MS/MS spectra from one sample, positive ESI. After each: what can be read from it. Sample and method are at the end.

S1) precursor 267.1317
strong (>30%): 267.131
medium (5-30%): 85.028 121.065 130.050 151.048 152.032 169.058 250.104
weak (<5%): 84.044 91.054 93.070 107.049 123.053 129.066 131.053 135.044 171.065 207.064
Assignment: Likely hexanoylglutamine, CCCCCC(=O)NC(CCC(N)=O)C(=O)O or a close isomer (C11H20N2O4, [M+Na]+). tR 133 s.
Chance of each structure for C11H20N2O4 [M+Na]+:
hexanoylglutamine, CCCCCC(=O)NC(CCC(N)=O)C(=O)O, p=0.35
isocaproylglutamine, CC(C)CCC(=O)NC(CCC(N)=O)C(=O)O, p=0.07
none of these, p=0.58
Peak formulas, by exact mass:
m/z 84.044 C4H6NO+ (C7H14NNaO3 lost)
m/z 85.028 C4H5O2+ (C7H15N2NaO2 lost)
m/z 91.054 C7H7+ (C4H13N2NaO4 lost)
m/z 93.070 C7H9+ (C4H11N2NaO4 lost)
m/z 107.049 C7H7O+ (C4H13N2NaO3 lost)
m/z 121.065 C8H9O+ (C3H11N2NaO3 lost)
m/z 123.053 C4H8N2NaO+ (C7H12O3 lost)
m/z 129.066 C5H9N2O2+ (C6H11NaO2 lost)
m/z 130.050 C5H8NO3+ (C6H12NNaO lost)
m/z 135.044 C8H7O2+ (C3H13N2NaO2 lost)
m/z 151.048 C5H8N2NaO2+ (C6H12O2 lost)
m/z 152.032 C5H7NNaO3+ (C6H13NO lost)
m/z 169.058 C5H10N2NaO3+ (C6H10O lost)
m/z 250.104 C11H17NNaO4+ (NH3 lost)
m/z 267.131 precursor

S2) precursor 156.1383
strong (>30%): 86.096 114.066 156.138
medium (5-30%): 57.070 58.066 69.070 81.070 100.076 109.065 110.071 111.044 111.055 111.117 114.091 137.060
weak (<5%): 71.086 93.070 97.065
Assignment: Ion formula C9H18NO+; adduct and structure open. tR 140 s.

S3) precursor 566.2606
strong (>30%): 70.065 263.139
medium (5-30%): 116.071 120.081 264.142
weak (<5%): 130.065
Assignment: Tentative composition C29H36N5O7+. tR 137 s.
Peak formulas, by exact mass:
m/z 70.065 C4H8N+
m/z 116.071 C5H10NO2+
m/z 120.081 C8H10N+
m/z 130.065 C9H8N+
m/z 263.139 C14H19N2O3+

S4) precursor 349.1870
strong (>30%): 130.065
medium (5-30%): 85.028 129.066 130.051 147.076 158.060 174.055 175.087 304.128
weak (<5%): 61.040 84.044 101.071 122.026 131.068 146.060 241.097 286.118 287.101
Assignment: Candidate ion formulas, none certain: C17H25N4O4+ (92% of fragment height). Neutral losses: C2H7N to 304.128. By mass alone: 147.076 C5H11N2O3+, 130.065 C9H8N+, 130.051 C5H8NO3+, 129.066 C5H9N2O2+, 85.028 C4H5O2+. tR 137 s.

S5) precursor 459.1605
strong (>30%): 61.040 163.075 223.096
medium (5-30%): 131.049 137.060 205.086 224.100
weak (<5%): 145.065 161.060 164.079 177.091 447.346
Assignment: Candidate ion formulas, none certain: C19H27N2O11+ (97% of fragment height). Top candidate: [M+H]+ of C19H26N2O11. Under C19H27N2O11+: main product ions: 223.096 C12H15O4+, 205.086 C12H13O3+, 163.075 C10H11O2+, 137.060 C8H9O2+, 131.049 C9H7O+. tR 137 s.

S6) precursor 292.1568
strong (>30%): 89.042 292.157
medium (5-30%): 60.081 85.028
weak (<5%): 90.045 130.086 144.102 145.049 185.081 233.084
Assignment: Tentative composition C13H26NO4S+. tR 134 s.
Peak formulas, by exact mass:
m/z 60.081 C3H10N+
m/z 85.028 C4H5O2+
m/z 89.042 C4H9S+
m/z 130.086 C6H12NO2+ (C7H14O2S lost)
m/z 185.081 C9H13O4+ (C4H13NS lost)
m/z 233.084 C10H17O4S+ (C3H9N lost)
m/z 292.157 precursor

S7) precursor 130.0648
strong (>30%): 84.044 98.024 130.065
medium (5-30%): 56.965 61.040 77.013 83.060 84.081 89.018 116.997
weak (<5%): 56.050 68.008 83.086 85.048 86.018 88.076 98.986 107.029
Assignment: No annotation. tR 135 s.

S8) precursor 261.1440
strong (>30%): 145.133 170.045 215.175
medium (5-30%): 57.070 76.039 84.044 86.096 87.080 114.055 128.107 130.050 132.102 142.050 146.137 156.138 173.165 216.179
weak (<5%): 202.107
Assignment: Tentative composition C11H21N2O5+. Much of the strong signal is not assigned to this ion. tR 132 s.

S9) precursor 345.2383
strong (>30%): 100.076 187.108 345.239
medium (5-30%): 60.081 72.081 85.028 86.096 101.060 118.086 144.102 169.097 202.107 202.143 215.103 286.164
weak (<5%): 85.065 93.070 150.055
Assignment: Candidate ion formulas, none certain: C17H33N2O5+ (100% of fragment height). Top candidate: [M+H]+ of C17H32N2O5. Under C17H33N2O5+: fragment formulas: 286.164 C14H24NO5+, 215.103 C9H15N2O4+, 202.143 C10H20NO3+, 202.107 C9H16NO4+, 187.108 C8H15N2O3+, 169.097 C8H13N2O2+, 150.055 C8H8NO2+, 144.102 C7H14NO2+, 118.086 C5H12NO2+, 101.060 C5H9O2+, 100.076 C5H10NO+, 93.070 C7H9+, 86.096 C5H12N+, 85.065 C5H9O+, 85.028 C4H5O2+, 72.081 C4H10N+, 60.081 C3H10N+. tR 137 s.

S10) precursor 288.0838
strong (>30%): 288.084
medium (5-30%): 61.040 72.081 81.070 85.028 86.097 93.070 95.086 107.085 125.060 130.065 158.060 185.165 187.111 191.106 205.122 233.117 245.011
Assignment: [M+Na]+ of C13H15NO5, probably N-Phenylacetylglutamic acid, O=C(O)CCC(NC(=O)Cc1ccccc1)C(=O)O. A better scan would help confirm this. tR 139 s.
Chance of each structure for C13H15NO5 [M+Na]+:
N-Phenylacetylglutamic acid, O=C(O)CCC(NC(=O)Cc1ccccc1)C(=O)O, p=0.75
none of these, p=0.25
Peak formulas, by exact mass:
m/z 72.081 C4H10N+
m/z 81.070 C6H9+
m/z 85.028 C4H5O2+
m/z 86.097 C5H12N+
m/z 93.070 C7H9+ (piece *Cc1ccccc1)
m/z 95.086 C7H11+ (C6H4NNaO5 lost)
m/z 107.085 C8H11+ (C5H4NNaO5 lost)
m/z 125.060 C7H9O2+ (C6H6NNaO3 lost)
m/z 130.065 C9H8N+ (C4H7NaO5 lost)
m/z 158.060 C10H8NO+ (C3H7NaO4 lost)
m/z 191.106 C12H15O2+ (CNNaO3 lost)
m/z 288.084 precursor

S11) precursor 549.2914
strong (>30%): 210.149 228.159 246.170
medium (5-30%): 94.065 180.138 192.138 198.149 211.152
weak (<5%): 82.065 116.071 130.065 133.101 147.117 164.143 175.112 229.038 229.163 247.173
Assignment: Candidate ion formulas, none certain: C27H41N4O8+ (90% of fragment height). By mass alone: 94.065 C6H8N+. tR 139 s.

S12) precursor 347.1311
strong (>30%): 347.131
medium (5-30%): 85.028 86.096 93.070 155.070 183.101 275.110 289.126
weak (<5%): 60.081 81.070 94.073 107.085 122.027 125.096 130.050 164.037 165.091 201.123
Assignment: By mass alone: 155.070 C8H11O3+, 130.050 C5H8NO3+, 125.096 C8H13O+, 107.085 C8H11+, 93.070 C7H9+, 86.096 C5H12N+, 85.028 C4H5O2+, 81.070 C6H9+, 60.081 C3H10N+. tR 133 s.

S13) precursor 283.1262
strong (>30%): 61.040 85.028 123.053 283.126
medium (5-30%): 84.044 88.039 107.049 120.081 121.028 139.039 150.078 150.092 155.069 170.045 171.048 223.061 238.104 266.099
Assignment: Tentative composition C11H20N2NaO5+. Class: Carboxylic acids and derivatives. tR 135 s.
Peak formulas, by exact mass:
m/z 84.044 C4H6NO+ (C7H14NNaO4 lost)
m/z 85.028 C4H5O2+ (C7H15N2NaO3 lost)
m/z 88.039 C3H6NO2+ (C8H14NNaO3 lost)
m/z 107.049 C7H7O+ (C4H13N2NaO4 lost)
m/z 120.081 C8H10N+ (C3H10NNaO5 lost)
m/z 121.028 C7H5O2+ (C4H15N2NaO3 lost)
m/z 123.053 C4H8N2NaO+ (C7H12O4 lost)
m/z 139.039 C7H7O3+ (C4H13N2NaO2 lost)
m/z 150.078 C8H10N2O+•
m/z 150.092 C9H12NO+ (C2H8NNaO4 lost)
m/z 155.069 C6H12NaO3+ (C5H8N2O2 lost)
m/z 170.045 C7H8NO4+ (C4H12NNaO lost)
m/z 238.104 C10H17NNaO4+ (CH3NO lost)
m/z 266.099 C11H17NNaO5+ (NH3 lost)
m/z 283.126 precursor

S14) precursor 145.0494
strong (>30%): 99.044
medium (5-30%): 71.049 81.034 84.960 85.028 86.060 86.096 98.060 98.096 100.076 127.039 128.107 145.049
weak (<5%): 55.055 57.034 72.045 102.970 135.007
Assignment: Neutral losses: H2O to 127.039, CH2O2 to 99.044, C2H4O2 to 85.028, C2H2O3 to 71.049. By mass alone: 127.039 C6H7O3+, 99.044 C5H7O2+, 85.028 C4H5O2+, 81.034 C5H5O+, 71.049 C4H7O+. tR 131 s.

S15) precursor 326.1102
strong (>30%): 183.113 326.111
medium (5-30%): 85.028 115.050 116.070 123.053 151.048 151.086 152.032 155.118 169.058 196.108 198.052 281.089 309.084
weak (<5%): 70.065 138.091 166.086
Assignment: Tentative composition C15H17N3NaO4+. tR 135 s.
Chance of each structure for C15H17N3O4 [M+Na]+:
indol-3-ylacetylglutamine, NC(=O)CCC(NC(=O)Cc1c[nH]c2ccccc12)C(=O)O, p=0.35
none of these, p=0.65
Peak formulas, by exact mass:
m/z 70.065 C4H8N+
m/z 85.028 C4H5O2+
m/z 115.050 C4H7N2O2+
m/z 116.070 C5H10NO2+
m/z 123.053 C4H8N2NaO+
m/z 138.091 C8H12NO+ (C7H5N2NaO3 lost)
m/z 151.048 C5H8N2NaO2+ (C10H9NO2 lost)
m/z 151.086 C8H11N2O+ (C7H6NNaO3 lost)
m/z 152.032 C5H7NNaO3+ (C10H10N2O lost)
m/z 166.086 C9H12NO2+ (C6H5N2NaO2 lost)
m/z 169.058 C5H10N2NaO3+ (C10H7NO lost)
m/z 183.113 C9H15N2O2+ (C6H2NNaO2 lost)
m/z 196.108 C9H14N3O2+ (C6H3NaO2 lost)
m/z 198.052 C10H9NNaO2+ (C5H8N2O2 lost)
m/z 281.089 C14H14N2NaO3+ (CH3NO lost)
m/z 309.084 C15H14N2NaO4+ (NH3 lost)
m/z 326.111 precursor

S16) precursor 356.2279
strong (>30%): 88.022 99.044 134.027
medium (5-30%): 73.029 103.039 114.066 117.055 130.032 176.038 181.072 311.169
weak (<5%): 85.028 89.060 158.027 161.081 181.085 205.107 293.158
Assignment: Tentative composition C15H34NO8+. Much of the strong signal is not assigned to this ion. tR 130 s.

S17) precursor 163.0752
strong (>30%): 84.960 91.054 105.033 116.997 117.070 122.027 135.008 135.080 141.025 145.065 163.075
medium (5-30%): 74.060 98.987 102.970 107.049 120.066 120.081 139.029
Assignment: Neutral losses: H2O to 145.065, CO to 135.080, CH2O2 to 117.070. By mass alone: 135.080 C9H11O+, 117.070 C9H9+, 107.049 C7H7O+, 91.054 C7H7+. tR 129 s.

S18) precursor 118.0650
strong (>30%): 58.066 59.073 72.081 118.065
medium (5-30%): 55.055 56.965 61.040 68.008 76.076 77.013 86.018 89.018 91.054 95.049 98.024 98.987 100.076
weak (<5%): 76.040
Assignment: Tentative composition C8H8N+. tR 139 s.

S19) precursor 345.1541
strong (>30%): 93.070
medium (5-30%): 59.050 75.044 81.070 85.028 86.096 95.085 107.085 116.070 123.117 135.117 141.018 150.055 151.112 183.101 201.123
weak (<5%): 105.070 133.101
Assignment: By mass alone: 151.112 C10H15O+, 135.117 C10H15+, 123.117 C9H15+, 116.070 C5H10NO2+, 107.085 C8H11+, 95.085 C7H11+, 93.070 C7H9+, 86.096 C5H12N+, 85.028 C4H5O2+, 81.070 C6H9+, 75.044 C3H7O2+, 59.050 C3H7O+. tR 134 s.

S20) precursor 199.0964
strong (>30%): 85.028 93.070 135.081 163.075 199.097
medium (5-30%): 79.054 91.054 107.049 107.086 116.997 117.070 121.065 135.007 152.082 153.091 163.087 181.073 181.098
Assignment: Likely formula C10H14O4 ([M+H]+, ion C10H15O4+). tR 129 s.
Peak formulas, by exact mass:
m/z 79.054 C6H7+ (C4H8O4 lost)
m/z 85.028 C4H5O2+ (C6H10O2 lost)
m/z 91.054 C7H7+ (C3H8O4 lost)
m/z 93.070 C7H9+ (C3H6O4 lost)
m/z 107.049 C7H7O+ (C3H8O3 lost)
m/z 107.086 C8H11+ (C2H4O4 lost)
m/z 117.070 C9H9+ (CH6O4 lost)
m/z 121.065 C8H9O+ (C2H6O3 lost)
m/z 135.081 C9H11O+ (CH2O2 + H2O lost)
m/z 153.091 C9H13O2+ (CH2O2 lost)
m/z 163.075 C10H11O2+ (2 H2O lost)
m/z 199.097 precursor

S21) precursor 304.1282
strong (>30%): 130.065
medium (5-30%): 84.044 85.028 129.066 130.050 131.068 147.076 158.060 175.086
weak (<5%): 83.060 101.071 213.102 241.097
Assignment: [M+H]+ of C15H17N3O4, probably indol-3-ylacetylglutamine, NC(=O)CCC(NC(=O)Cc1c[nH]c2ccccc12)C(=O)O. Class: Carboxylic acids and derivatives. tR 132 s.
Chance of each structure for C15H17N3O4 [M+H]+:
indol-3-ylacetylglutamine, NC(=O)CCC(NC(=O)Cc1c[nH]c2ccccc12)C(=O)O, p=0.72
none of these, p=0.28
Peak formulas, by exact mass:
m/z 84.044 C4H6NO+
m/z 85.028 C4H5O2+
m/z 129.066 C5H9N2O2+ (C10H9NO2 lost)
m/z 130.050 C5H8NO3+ (piece *C(CCC(N)=O)C(=O)O)
m/z 130.065 C9H8N+ indolylmethyl (quinolinium)
m/z 147.076 C5H11N2O3+ (piece *NC(CCC(N)=O)C(=O)O)
m/z 158.060 C10H8NO+ (piece *C(=O)Cc1c[nH]c2ccccc12)
m/z 175.086 C10H11N2O+ (piece *NC(=O)Cc1c[nH]c2ccccc12)
m/z 241.097 C14H13N2O2+ (CH5NO2 lost)

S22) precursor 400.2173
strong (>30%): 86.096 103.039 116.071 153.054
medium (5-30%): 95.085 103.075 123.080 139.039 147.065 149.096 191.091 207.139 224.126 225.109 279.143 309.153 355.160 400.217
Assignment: Probably not a sample metabolite as such: magnesium adduct ion, MgC18H34NO7+. tR 135 s.

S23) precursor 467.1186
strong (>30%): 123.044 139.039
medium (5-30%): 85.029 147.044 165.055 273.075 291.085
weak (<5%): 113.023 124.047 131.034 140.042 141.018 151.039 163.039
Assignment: Tentatively Epicatechin-7-glucuronide, O=C(O)C1OC(Oc2cc(O)c3c(c2)OC(c2ccc(O)c(O)c2)C(O)C3)C(O)C(O)C1O or a related isomer (C21H22O12, [M+H]+). Class: Flavonoids. tR 140 s.
Peak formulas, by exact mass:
m/z 85.029 C4H5O2+
m/z 123.044 C7H7O2+
m/z 139.039 C7H7O3+
m/z 147.044 C9H7O2+
m/z 165.055 C9H9O3+
m/z 273.075 C15H13O5+ (C6H10O7 lost)
m/z 291.085 C15H15O6+ (C6H8O6 lost)

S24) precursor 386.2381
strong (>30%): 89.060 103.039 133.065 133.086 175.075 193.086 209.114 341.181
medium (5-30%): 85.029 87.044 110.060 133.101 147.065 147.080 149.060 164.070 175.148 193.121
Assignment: Likely formula C16H32O9 ([M+NH4]+, ion C16H36NO9+). A better scan would help confirm this. tR 134 s.
Chance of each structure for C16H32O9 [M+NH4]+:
CCOC(=O)COCCOCCOCCOCCOCCOCCO, p=0.11
none of these, p=0.89
Peak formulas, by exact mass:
m/z 85.029 C4H5O2+
m/z 87.044 C4H7O2+
m/z 89.060 C4H9O2+
m/z 103.039 C4H7O3+
m/z 133.065 C9H9O+
m/z 133.086 C6H13O3+
m/z 133.101 C10H13+
m/z 147.065 C6H11O4+
m/z 147.080 C10H11O+
m/z 149.060 C9H9O2+
m/z 164.070 C9H10NO2+
m/z 175.075 C11H11O2+
m/z 175.148 C13H19+
m/z 193.086 C11H13O3+ (C5H23NO6 lost)
m/z 341.181 C14H29O9+ (C2H7N lost)

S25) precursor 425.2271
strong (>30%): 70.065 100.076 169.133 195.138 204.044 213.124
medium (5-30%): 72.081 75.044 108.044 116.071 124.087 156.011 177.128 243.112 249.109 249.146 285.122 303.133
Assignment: By mass alone: 169.133 C9H17N2O+, 124.087 C6H10N3+, 116.071 C5H10NO2+, 108.044 C6H6NO+, 100.076 C5H10NO+, 75.044 C3H7O2+, 72.081 C4H10N+, 70.065 C4H8N+. tR 131 s.

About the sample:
Organism or sample type: Homo sapiens
MS platform: Q Exactive
Clinical group: no diabetes, overweight
Method: C18 RP-UHPLC, positive mode, Q Exactive
Material: urine
Title: IIN - Seed Urine Data
Repository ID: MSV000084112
